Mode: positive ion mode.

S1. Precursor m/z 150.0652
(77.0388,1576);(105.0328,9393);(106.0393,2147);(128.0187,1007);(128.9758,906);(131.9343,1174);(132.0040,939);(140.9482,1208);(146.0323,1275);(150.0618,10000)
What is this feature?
Tentative composition C7H8N3O+. This scan alone may not settle the call. It comes off at 12.5 min.

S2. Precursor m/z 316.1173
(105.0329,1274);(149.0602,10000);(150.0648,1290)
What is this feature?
Formula candidates: C17H18NO5+, score 0.84. The first would be C17H17NO5 as [M+H]+. If C17H18NO5+: fragments: 149.0602 C9H9O2+, 105.0329 C7H5O+. It comes off at 12.6 min.

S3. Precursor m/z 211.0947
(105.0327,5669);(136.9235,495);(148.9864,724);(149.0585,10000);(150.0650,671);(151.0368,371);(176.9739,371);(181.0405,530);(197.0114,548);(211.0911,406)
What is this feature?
Tentative composition C9H16NaO4+. This scan alone may not settle the call. It comes off at 12.7 min.

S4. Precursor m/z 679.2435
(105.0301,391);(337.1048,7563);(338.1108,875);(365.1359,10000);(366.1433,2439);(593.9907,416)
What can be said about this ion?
Tentative composition C35H35N8O5S+. This scan alone may not settle the call. It comes off at 12.8 min.
Peaks:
366.1433 C20H20N3O4+
Structure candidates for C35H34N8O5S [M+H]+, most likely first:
[C-]#[N+]C(=Cc1cc2c(s1)-c1ccc(N(C)CCOC(=O)NCc3ccc(COc4nc(N)nc5nc[nH]c45)cc3)cc1C2(C)C)C(=O)OC 19%
COC(=O)C(C#N)=Cc1cc2c(s1)-c1ccc(N(C)CCOC(=O)NCc3ccc(COc4nc(N)nc5nc[nH]c45)cc3)cc1C2(C)C 10%
not listed 71%

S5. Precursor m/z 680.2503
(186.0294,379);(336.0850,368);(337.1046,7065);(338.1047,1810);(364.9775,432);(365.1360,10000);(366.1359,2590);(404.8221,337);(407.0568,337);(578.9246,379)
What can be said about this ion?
Tentative composition C35H35N8O5S+. What was isolated is the M+1 isotope of that ion. It comes off at 12.8 min.

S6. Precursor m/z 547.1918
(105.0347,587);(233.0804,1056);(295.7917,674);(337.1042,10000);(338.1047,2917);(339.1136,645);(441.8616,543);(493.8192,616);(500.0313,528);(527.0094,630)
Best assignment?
Tentative composition C30H31N2O6S+. This scan alone may not settle the call. It comes off at 12.9 min.
Peaks:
233.0804 C13H13O4+
337.1042 C24H17S+
339.1136 C22H15N2O2+

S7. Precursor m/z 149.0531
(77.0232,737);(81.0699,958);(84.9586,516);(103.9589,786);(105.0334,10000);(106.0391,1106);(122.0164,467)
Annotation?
Not annotated. It comes off at 12.9 min.

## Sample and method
Instrument: maXis
Study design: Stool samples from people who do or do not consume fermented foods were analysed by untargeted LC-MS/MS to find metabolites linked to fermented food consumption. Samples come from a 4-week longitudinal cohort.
Run type: blank
Dataset: Danone fermentation study
Accession: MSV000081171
